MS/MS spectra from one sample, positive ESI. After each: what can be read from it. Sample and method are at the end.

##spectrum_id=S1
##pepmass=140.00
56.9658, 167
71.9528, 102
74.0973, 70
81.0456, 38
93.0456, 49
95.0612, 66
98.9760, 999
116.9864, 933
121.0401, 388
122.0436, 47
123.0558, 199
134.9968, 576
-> Likely inorganic or metal-containing ion. This scan alone may not settle the call. Elutes at 586 s.

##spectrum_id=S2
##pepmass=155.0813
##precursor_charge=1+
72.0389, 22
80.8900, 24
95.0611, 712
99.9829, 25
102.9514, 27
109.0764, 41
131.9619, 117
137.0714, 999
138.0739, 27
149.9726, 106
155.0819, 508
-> Low-mass fragments fit 95.0611 C5H7N2+. Elutes at 566 s.

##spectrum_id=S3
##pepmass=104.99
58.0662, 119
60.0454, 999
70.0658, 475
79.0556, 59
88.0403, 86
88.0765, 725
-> Not annotated. Elutes at 590 s.

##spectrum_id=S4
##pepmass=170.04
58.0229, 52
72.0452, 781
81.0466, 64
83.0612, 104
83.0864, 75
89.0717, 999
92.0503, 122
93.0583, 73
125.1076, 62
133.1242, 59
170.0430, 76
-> Low-mass fragments fit 92.0503 C6H6N+, 83.0612 C4H7N2+. Elutes at 587 s.

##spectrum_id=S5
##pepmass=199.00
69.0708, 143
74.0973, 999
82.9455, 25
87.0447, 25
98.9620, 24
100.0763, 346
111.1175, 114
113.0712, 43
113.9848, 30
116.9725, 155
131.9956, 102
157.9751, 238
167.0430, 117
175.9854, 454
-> Likely metal adduct ion. Elutes at 572 s.

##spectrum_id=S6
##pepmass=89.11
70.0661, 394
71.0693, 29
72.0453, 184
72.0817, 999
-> Low-mass fragments fit 72.0817 C4H10N+. Elutes at 588 s.

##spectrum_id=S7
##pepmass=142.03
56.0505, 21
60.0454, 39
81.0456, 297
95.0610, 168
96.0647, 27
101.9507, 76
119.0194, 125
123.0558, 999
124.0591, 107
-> Low-mass fragments fit 95.0610 C5H7N2+, 81.0456 C4H5N2+. Elutes at 576 s.

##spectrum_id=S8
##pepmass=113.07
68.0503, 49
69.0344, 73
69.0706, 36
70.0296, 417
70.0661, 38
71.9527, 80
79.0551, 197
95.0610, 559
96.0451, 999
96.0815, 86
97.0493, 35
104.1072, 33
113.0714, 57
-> Low-mass fragments fit 96.0451 C5H6NO+, 95.0610 C5H7N2+, 70.0296 C3H4NO+, 69.0344 C4H5O+. Elutes at 564 s.

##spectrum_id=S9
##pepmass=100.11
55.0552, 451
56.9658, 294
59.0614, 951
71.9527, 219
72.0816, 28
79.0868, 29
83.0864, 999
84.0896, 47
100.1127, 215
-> No annotation. Elutes at 587 s.

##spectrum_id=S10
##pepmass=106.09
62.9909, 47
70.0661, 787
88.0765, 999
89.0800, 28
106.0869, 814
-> Unknown. Elutes at 562 s.

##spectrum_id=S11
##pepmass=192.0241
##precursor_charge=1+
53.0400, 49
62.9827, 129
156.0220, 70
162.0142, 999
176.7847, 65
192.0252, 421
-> No annotation. Elutes at 584 s.

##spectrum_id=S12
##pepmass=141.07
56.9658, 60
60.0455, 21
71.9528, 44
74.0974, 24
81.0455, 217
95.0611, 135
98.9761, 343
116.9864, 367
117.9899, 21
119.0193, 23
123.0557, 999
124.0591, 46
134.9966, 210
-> Unassigned. Elutes at 575 s.

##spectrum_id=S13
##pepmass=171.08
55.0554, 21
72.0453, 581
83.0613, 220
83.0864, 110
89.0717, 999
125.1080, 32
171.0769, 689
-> Low-mass fragments fit 83.0864 C6H11+. Elutes at 583 s.

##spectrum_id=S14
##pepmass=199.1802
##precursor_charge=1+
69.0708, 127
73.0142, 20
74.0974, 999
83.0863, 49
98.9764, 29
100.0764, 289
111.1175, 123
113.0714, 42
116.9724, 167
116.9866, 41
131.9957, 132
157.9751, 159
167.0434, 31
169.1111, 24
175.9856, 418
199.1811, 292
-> Low-mass fragments fit 111.1175 C8H15+, 74.0974 C4H12N+, 69.0708 C5H9+. Elutes at 577 s.

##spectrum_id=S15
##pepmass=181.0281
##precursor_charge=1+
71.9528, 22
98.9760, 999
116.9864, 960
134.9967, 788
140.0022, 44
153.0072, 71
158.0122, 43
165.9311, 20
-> Likely calcium adduct ion: CaC6H9N2O2+. Elutes at 588 s.

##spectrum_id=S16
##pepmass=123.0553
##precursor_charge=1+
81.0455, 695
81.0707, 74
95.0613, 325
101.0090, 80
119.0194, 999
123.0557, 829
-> Low-mass fragments fit 95.0613 C5H7N2+, 81.0455 C4H5N2+. Elutes at 575 s.

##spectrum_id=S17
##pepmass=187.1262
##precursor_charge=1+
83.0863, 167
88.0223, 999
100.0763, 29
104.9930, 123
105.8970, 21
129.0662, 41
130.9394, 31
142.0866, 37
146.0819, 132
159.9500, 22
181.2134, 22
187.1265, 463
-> Low-mass fragments fit 83.0863 C6H11+. Elutes at 570 s.

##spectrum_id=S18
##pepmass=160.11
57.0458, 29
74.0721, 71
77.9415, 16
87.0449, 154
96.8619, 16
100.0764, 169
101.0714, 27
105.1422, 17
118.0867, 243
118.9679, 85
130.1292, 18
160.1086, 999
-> Low-mass fragments fit 118.0867 C5H12NO2+, 101.0714 C4H9N2O+, 87.0449 C4H7O2+, 74.0721 C2H8N3+, 57.0458 C2H5N2+. Elutes at 582 s.

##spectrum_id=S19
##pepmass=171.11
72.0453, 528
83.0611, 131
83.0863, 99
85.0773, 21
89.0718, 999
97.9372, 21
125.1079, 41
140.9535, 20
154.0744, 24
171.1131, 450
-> Low-mass fragments fit 89.0718 C3H9N2O+. Elutes at 581 s.

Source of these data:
Sample origin: Rhodospirillales_bacterium
Mass spectrometer: Q Exactive
Preparation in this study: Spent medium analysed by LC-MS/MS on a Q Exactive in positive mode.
Material: spent medium
Treatment: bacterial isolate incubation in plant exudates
Method: Q Exactive, positive mode, LC-MS/MS
Strain: URHD0017
Project: Avena isolates exudates uptake
Keywords: Avena, isolates, exudates, uptake
